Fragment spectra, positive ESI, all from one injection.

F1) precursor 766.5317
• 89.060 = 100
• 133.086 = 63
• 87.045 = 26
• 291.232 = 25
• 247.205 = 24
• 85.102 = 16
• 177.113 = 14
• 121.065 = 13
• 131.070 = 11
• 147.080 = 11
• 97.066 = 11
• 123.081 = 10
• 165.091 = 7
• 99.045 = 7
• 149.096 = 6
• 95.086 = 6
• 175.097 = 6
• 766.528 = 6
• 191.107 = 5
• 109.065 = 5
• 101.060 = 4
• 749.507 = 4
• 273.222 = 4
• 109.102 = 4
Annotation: Tentatively CCCCCCCCCc1ccc(OCCOCCOCCOCCOCCOCCOCCOCCOCCOCCOCCOCCO)cc1 or a related isomer (C39H72O13, [M+NH4]+). Estimated probability 0.52. It comes off at 6.6 min.
Structure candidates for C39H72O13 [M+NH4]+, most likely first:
  CCCCCCCCCc1ccc(OCCOCCOCCOCCOCCOCCOCCOCCOCCOCCOCCOCCO)cc1, p=33%
  CCCCCCC(C)(C)c1ccc(OCCOCCOCCOCCOCCOCCOCCOCCOCCOCCOCCOCCO)cc1, p=4%
  not listed, p=63%
Fragment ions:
  766.528 precursor
  749.507 C39H73O13+ loss of NH3
  291.232 C19H31O2+
  273.222 C19H29O+
  247.205 C17H27O+
  191.107 C12H15O2+
  177.113 C8H17O4+
  175.097 C8H15O4+
  165.091 C10H13O2+
  149.096 C10H13O+
  147.080 C10H11O+
  133.086 C6H13O3+
  131.070 C6H11O3+
  121.065 C8H9O+
  109.102 C8H13+
  109.065 C7H9O+
  101.060 C5H9O2+
  99.045 C5H7O2+
  97.066 C6H9O+
  95.086 C7H11+
  89.060 C4H9O2+
  87.045 C4H7O2+
  85.102 C6H13+

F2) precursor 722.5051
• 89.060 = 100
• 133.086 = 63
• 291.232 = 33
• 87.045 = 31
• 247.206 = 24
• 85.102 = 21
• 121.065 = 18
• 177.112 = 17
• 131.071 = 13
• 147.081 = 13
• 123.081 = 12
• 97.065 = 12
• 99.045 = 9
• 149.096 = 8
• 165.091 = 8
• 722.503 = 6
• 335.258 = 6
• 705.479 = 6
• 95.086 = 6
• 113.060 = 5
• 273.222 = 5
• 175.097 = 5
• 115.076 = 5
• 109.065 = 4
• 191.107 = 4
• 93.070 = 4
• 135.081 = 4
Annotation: Tentatively CCCCCCCCCc1ccc(OCCOCCOCCOCCOCCOCCOCCOCCOCCOCCOCCO)cc1 or a related isomer (C37H68O12, [M+NH4]+). Likely class: Phenol ethers. Estimated probability 0.52. It comes off at 6.6 min.
Structure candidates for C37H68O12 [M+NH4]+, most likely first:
  CCCCCCCCCc1ccc(OCCOCCOCCOCCOCCOCCOCCOCCOCCOCCOCCO)cc1, p=34%
  CCCCCCC(C)(C)c1ccc(OCCOCCOCCOCCOCCOCCOCCOCCOCCOCCOCCO)cc1, p=9%
  CCC(C)CCC(CC)c1ccc(OCCOCCOCCOCCOCCOCCOCCOCCOCCOCCOCCO)cc1, p=4%
  not listed, p=53%
Fragment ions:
  722.503 precursor
  705.479 C37H69O12+ loss of NH3
  335.258 C21H35O3+
  291.232 C19H31O2+
  273.222 C19H29O+
  247.206 C17H27O+
  191.107 C12H15O2+
  177.112 C8H17O4+
  175.097 C8H15O4+
  165.091 C10H13O2+
  149.096 C10H13O+
  147.081 C10H11O+
  135.081 C9H11O+
  133.086 C6H13O3+
  131.071 C6H11O3+
  121.065 C8H9O+
  115.076 C6H11O2+
  113.060 C6H9O2+
  109.065 C7H9O+
  99.045 C5H7O2+
  97.065 C6H9O+
  95.086 C7H11+
  93.070 C7H9+
  89.060 C4H9O2+
  87.045 C4H7O2+
  85.102 C6H13+

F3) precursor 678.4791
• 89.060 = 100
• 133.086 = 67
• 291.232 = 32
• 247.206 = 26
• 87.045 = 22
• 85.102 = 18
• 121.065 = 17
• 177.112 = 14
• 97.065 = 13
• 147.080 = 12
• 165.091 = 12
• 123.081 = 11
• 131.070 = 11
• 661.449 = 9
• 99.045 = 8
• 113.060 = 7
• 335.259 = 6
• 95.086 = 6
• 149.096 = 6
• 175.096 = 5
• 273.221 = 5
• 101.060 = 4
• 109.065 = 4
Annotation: Tentatively CCCCCCCCCc1ccc(OCCOCCOCCOCCOCCOCCOCCOCCOCCOCCO)cc1 or a related isomer (C35H64O11, [M+NH4]+). Estimated probability 0.52. It comes off at 6.7 min.
Structure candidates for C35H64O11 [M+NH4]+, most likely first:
  CCCCCCCCCc1ccc(OCCOCCOCCOCCOCCOCCOCCOCCOCCOCCO)cc1, p=17%
  CCCCCCC(C)(C)c1ccc(OCCOCCOCCOCCOCCOCCOCCOCCOCCOCCO)cc1, p=14%
  CC(C)CC(C)CC(C)c1ccc(OCCOCCOCCOCCOCCOCCOCCOCCOCCOCCO)cc1, p=6%
  not listed, p=63%
Fragment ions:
  335.259 C21H35O3+
  291.232 C19H31O2+
  247.206 C17H27O+
  177.112 C8H17O4+
  175.096 C8H15O4+
  165.091 C10H13O2+
  149.096 C10H13O+
  147.080 C10H11O+
  133.086 C6H13O3+
  131.070 C6H11O3+
  121.065 C8H9O+
  113.060 C6H9O2+
  109.065 C7H9O+
  101.060 C5H9O2+
  99.045 C5H7O2+
  97.065 C6H9O+
  95.086 C7H11+
  89.060 C4H9O2+
  87.045 C4H7O2+
  85.102 C6H13+

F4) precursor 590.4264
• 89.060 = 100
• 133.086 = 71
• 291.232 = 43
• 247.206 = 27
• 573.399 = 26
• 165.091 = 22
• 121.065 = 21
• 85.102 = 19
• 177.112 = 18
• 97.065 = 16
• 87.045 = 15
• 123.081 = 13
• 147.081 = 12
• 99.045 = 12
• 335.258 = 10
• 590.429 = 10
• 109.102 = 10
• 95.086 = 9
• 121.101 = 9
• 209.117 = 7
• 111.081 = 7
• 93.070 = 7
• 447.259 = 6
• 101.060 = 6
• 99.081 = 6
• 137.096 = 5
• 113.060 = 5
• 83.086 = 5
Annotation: Tentatively CCCCCCCCCc1ccc(OCCOCCOCCOCCOCCOCCOCCOCCO)cc1 or a related isomer (C31H56O9, [M+NH4]+). Estimated probability 0.52. It comes off at 6.7 min.
Structure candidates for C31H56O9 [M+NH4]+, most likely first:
  CCCCCCCCCc1ccc(OCCOCCOCCOCCOCCOCCOCCOCCO)cc1, p=30%
  CCCCCCC(C)(C)c1ccc(OCCOCCOCCOCCOCCOCCOCCOCCO)cc1, p=20%
  not listed, p=50%
Fragment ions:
  590.429 precursor
  447.259 C22H39O9+
  291.232 C19H31O2+
  247.206 C17H27O+
  209.117 C12H17O3+
  165.091 C10H13O2+
  147.081 C10H11O+
  121.065 C8H9O+
  113.060 C6H9O2+
  111.081 C7H11O+
  109.102 C8H13+
  101.060 C5H9O2+
  99.081 C6H11O+
  99.045 C5H7O2+
  97.065 C6H9O+
  95.086 C7H11+
  93.070 C7H9+
  87.045 C4H7O2+
  85.102 C6H13+
  83.086 C6H11+

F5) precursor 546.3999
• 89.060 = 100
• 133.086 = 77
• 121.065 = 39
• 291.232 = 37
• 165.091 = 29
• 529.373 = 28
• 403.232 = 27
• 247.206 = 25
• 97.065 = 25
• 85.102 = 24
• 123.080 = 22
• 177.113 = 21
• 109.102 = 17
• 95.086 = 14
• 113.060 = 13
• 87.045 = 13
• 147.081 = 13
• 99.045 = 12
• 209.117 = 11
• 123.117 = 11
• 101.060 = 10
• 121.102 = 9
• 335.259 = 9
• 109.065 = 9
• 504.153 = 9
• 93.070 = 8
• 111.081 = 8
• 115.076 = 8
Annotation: Tentatively CCCCCCCCCc1ccc(OCCOCCOCCOCCOCCOCCOCCO)cc1 or a related isomer (C29H52O8, [M+NH4]+). Estimated probability 0.52. It comes off at 6.7 min.
Structure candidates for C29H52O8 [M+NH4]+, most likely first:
  CCCCCCCCCc1ccc(OCCOCCOCCOCCOCCOCCOCCO)cc1, p=23%
  CCCCCCC(C)(C)c1ccc(OCCOCCOCCOCCOCCOCCOCCO)cc1, p=11%
  CCCCCCCCCc1ccccc1OCCOCCOCCOCCOCCOCCOCCO, p=5%
  CCC(C)CCC(CC)c1ccc(OCCOCCOCCOCCOCCOCCOCCO)cc1, p=4%
  not listed, p=57%
Fragment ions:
  529.373 C29H53O8+ loss of NH3
  403.232 C20H35O8+
  291.232 C19H31O2+
  247.206 C17H27O+
  209.117 C12H17O3+
  165.091 C10H13O2+
  147.081 C10H11O+
  121.065 C8H9O+
  115.076 C6H11O2+
  113.060 C6H9O2+
  111.081 C7H11O+
  109.102 C8H13+
  109.065 C7H9O+
  101.060 C5H9O2+
  99.045 C5H7O2+
  97.065 C6H9O+
  95.086 C7H11+
  93.070 C7H9+
  87.045 C4H7O2+
  85.102 C6H13+

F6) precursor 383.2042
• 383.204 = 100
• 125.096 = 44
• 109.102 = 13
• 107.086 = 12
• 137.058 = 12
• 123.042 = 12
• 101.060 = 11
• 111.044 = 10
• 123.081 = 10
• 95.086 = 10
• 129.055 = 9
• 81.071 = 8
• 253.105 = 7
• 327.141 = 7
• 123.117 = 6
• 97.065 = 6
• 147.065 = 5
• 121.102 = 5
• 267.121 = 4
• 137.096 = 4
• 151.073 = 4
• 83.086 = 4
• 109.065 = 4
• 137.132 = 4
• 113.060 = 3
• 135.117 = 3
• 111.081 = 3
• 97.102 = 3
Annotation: Fragments with one fitting formula: 137.132 C10H17+, 129.055 C6H9O3+, 113.060 C6H9O2+, 111.081 C7H11O+, 111.044 C6H7O2+, 109.102 C8H13+, 109.065 C7H9O+, 107.086 C8H11+, 101.060 C5H9O2+, 97.102 C7H13+, 97.065 C6H9O+, 95.086 C7H11+, 83.086 C6H11+, 81.071 C6H9+. Candidate ion formulas, none certain: C18H32NaO7+ (100% of fragment height). It comes off at 6.8 min.

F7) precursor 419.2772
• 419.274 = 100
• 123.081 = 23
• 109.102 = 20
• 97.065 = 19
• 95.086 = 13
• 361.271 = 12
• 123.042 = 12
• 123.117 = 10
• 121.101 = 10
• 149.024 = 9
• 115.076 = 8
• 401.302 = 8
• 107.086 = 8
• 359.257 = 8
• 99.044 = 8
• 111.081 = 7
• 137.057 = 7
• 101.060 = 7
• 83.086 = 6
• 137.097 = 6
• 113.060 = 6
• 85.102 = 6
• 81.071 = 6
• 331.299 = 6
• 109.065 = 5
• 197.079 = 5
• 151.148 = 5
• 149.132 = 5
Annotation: Neutral losses: C2H4O2 to 359.257. Fragments with one fitting formula: 151.148 C11H19+, 149.132 C11H17+, 115.076 C6H11O2+, 113.060 C6H9O2+, 111.081 C7H11O+, 109.102 C8H13+, 109.065 C7H9O+, 107.086 C8H11+, 101.060 C5H9O2+, 99.044 C5H7O2+, 97.065 C6H9O+, 95.086 C7H11+, 85.102 C6H13+, 83.086 C6H11+, 81.071 C6H9+. Candidate ion formulas, none certain: C23H40NaO5+ (95% of fragment height). It comes off at 6.8 min.

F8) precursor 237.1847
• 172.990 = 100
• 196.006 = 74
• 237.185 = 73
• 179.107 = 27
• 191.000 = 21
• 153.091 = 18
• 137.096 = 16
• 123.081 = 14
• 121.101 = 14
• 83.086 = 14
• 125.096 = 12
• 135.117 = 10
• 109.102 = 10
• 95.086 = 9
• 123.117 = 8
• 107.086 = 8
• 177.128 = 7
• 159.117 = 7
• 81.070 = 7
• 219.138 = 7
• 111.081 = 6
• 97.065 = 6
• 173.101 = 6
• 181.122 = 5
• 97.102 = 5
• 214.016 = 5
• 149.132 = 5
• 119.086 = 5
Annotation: C15H25O2+; most likely C15H24O2 as [M+H]+. No structure assigned. It comes off at 6.8 min.

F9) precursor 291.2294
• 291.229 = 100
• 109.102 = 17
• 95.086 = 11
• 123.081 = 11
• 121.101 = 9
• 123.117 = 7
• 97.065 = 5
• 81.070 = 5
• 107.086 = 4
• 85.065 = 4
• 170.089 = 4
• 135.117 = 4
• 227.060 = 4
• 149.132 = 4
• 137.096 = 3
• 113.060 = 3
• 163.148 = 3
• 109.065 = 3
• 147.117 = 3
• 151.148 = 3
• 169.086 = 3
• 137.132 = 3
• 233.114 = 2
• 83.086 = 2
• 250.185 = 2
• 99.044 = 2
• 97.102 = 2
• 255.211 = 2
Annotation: Ion formula probably C17H32NaO2+. Another ion of the same compound would help confirm this. Estimated probability 0.84. It comes off at 6.9 min.
Fragment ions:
  291.229 precursor
  163.148 C12H19+
  151.148 C11H19+
  149.132 C11H17+
  147.117 C11H15+
  137.132 C10H17+
  113.060 C6H9O2+
  109.102 C8H13+
  109.065 C7H9O+
  107.086 C8H11+
  99.044 C5H7O2+
  97.102 C7H13+
  97.065 C6H9O+
  95.086 C7H11+
  85.065 C5H9O+
  83.086 C6H11+
  81.070 C6H9+

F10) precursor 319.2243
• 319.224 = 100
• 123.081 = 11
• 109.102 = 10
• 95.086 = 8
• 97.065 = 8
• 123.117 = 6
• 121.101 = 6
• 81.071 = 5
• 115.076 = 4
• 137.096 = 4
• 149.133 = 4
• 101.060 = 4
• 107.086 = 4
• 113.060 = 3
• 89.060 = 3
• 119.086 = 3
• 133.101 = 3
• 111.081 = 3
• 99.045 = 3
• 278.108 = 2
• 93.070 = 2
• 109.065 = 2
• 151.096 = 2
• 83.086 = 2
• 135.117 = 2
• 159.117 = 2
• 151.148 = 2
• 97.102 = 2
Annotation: Fragments with one fitting formula: 151.148 C11H19+, 149.133 C11H17+, 119.086 C9H11+, 115.076 C6H11O2+, 113.060 C6H9O2+, 111.081 C7H11O+, 109.102 C8H13+, 109.065 C7H9O+, 107.086 C8H11+, 101.060 C5H9O2+, 99.045 C5H7O2+, 97.102 C7H13+, 97.065 C6H9O+, 95.086 C7H11+, 93.070 C7H9+, 89.060 C4H9O2+, 83.086 C6H11+, 81.071 C6H9+. Commonly read as 89.060 (polyethylene glycol unit), though other structures fit. Candidate ion formulas, none certain: C18H32NaO3+ (96% of fragment height). It comes off at 6.9 min.

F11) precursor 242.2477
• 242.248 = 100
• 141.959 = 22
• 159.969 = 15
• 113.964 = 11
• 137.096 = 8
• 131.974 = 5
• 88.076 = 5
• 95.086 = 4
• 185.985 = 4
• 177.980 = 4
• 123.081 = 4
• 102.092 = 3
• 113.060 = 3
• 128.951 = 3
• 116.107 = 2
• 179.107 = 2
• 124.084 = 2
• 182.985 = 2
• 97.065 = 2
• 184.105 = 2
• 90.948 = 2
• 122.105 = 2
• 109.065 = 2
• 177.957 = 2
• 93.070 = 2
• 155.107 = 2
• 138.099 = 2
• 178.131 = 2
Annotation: Fragments with one fitting formula: 116.107 C6H14NO+, 102.092 C5H12NO+, 88.076 C4H10NO+. It comes off at 7.0 min.

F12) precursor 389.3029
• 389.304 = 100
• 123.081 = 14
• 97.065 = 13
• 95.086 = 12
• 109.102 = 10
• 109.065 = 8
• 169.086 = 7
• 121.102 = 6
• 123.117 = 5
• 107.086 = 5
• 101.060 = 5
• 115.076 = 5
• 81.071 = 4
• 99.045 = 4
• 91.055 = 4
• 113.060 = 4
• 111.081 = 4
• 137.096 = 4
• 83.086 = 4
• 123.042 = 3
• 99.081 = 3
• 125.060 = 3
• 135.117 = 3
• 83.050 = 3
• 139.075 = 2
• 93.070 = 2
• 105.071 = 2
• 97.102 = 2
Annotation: Fragments with one fitting formula: 115.076 C6H11O2+, 113.060 C6H9O2+, 111.081 C7H11O+, 109.102 C8H13+, 109.065 C7H9O+, 107.086 C8H11+, 105.071 C8H9+, 101.060 C5H9O2+, 99.081 C6H11O+, 99.045 C5H7O2+, 97.102 C7H13+, 97.065 C6H9O+, 95.086 C7H11+, 93.070 C7H9+, 91.055 C7H7+, 83.086 C6H11+, 83.050 C5H7O+, 81.071 C6H9+. Commonly read as 91.055 (benzyl or tropylium), though other structures fit. Candidate ion formulas, none certain: C23H42NaO3+ (100% of fragment height). It comes off at 7.0 min.

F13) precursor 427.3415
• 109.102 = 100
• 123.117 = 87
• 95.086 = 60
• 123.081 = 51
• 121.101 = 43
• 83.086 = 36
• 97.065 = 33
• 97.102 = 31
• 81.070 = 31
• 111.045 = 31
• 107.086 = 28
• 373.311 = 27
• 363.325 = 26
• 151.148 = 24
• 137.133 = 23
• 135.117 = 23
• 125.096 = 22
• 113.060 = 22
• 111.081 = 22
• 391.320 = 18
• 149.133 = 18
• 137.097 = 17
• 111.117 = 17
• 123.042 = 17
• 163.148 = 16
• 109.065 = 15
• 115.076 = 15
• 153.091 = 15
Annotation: C25H47O5+; most likely C25H46O5 as [M+H]+. No structure assigned. Estimated probability 0.86. It comes off at 7.0 min.
Fragment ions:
  373.311 C25H41O2+ loss of 3 H2O
  163.148 C12H19+
  153.091 C9H13O2+
  151.148 C11H19+
  149.133 C11H17+
  137.133 C10H17+
  115.076 C6H11O2+
  113.060 C6H9O2+
  111.117 C8H15+
  111.081 C7H11O+
  111.045 C6H7O2+
  109.102 C8H13+
  109.065 C7H9O+
  107.086 C8H11+
  97.102 C7H13+
  97.065 C6H9O+
  95.086 C7H11+
  83.086 C6H11+
  81.070 C6H9+

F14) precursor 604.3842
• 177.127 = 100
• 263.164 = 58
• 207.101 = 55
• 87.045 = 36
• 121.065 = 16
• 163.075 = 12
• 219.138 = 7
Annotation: [M+NH4]+ of C34H50O8, probably Cc1cc(CCC(=O)OCCOCCOCCOC(=O)CCc2cc(C)c(O)c(C(C)(C)C)c2)cc(C(C)(C)C)c1O. Estimated probability 0.85. It comes off at 7.2 min.
Structure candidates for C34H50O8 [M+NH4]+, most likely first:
  Cc1cc(CCC(=O)OCCOCCOCCOC(=O)CCc2cc(C)c(O)c(C(C)(C)C)c2)cc(C(C)(C)C)c1O, p=85%
  not listed, p=15%
Fragment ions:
  219.138 C14H19O2+
  207.101 C12H15O3+
  177.127 C12H17O+
  163.075 C10H11O2+
  121.065 C8H9O+
  87.045 C4H7O2+

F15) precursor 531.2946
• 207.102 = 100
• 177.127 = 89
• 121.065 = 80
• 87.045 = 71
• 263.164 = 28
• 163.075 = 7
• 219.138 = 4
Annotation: [M+H]+ of C30H42O8, probably Cc1cc(CCC(=O)OCCOCCOCCOC(=O)CCc2cc(C)c(O)c(C(C)(C)C)c2)ccc1O. Estimated probability 0.72. It comes off at 7.2 min.
Structure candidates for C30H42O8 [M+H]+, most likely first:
  Cc1cc(CCC(=O)OCCOCCOCCOC(=O)CCc2cc(C)c(O)c(C(C)(C)C)c2)ccc1O, p=72%
  not listed, p=28%
Fragment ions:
  263.164 C16H23O3+
  219.138 C14H19O2+
  207.102 C12H15O3+
  177.127 C12H17O+
  163.075 C10H11O2+
  121.065 C8H9O+
  87.045 C4H7O2+

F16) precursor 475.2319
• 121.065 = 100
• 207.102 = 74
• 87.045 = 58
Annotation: Ion formula probably C26H35O8+. Estimated probability 0.65. It comes off at 7.2 min.
Structure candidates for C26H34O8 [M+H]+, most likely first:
  Cc1cc(CCC(=O)OCCOCCOCCOC(=O)CCc2ccc(O)c(C)c2)ccc1O, p=23%
  COc1ccc(CCC(=O)OCCOCCOCCOC(=O)CCc2ccc(OC)cc2)cc1 (in silico), p=5%
  not listed, p=72%
Fragment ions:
  207.102 C12H15O3+
  121.065 C8H9O+
  87.045 C4H7O2+

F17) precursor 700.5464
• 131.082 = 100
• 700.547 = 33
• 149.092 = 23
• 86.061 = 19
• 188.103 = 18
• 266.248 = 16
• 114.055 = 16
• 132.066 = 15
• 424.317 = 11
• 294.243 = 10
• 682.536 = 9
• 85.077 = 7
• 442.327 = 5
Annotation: Fragments with one fitting formula: 149.092 C5H13N2O3+, 132.066 C5H10NO3+, 131.082 C5H11N2O2+, 114.055 C5H8NO2+, 86.061 C4H8NO+, 85.077 C4H9N2+. Candidate ion formulas, none certain: C38H74N3O8+ (100% of fragment height). It comes off at 7.2 min.

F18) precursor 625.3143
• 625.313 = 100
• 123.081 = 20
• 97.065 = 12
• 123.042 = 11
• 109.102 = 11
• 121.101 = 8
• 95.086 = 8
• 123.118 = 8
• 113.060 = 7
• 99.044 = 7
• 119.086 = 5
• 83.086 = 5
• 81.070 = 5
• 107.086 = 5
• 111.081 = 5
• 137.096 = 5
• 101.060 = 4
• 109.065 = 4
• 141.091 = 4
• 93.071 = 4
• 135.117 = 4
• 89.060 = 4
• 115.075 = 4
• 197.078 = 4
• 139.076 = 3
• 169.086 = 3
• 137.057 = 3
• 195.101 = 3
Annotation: Tentatively Cc1cc(CCC(=O)OCCOCCOCCOC(=O)CCc2cc(C)c(O)c(C(C)(C)C)c2)cc(C(C)(C)C)c1O (C34H50O8, [M+K]+). Another ion of the same compound would help confirm this. Estimated probability 0.65. It comes off at 7.2 min.
Fragment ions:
  625.313 precursor
  169.086 C9H13O3+
  141.091 C8H13O2+
  139.076 C8H11O2+
  119.086 C9H11+
  115.075 C6H11O2+
  113.060 C6H9O2+
  111.081 C7H11O+
  109.102 C8H13+
  109.065 C7H9O+
  107.086 C8H11+
  101.060 C5H9O2+
  99.044 C5H7O2+
  97.065 C6H9O+
  95.086 C7H11+
  93.071 C7H9+
  83.086 C6H11+
  81.070 C6H9+

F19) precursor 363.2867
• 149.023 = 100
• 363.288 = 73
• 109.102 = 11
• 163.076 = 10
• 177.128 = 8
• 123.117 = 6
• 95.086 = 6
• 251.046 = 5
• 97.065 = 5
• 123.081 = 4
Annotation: Ion formula probably C21H40NaO3+. Another ion of the same compound would help confirm this. It comes off at 7.2 min.

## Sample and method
Acquired on: Q Exactive
Method: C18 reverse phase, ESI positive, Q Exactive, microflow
Run type: blank
Dataset: 09182020 Mouse diet study microflow
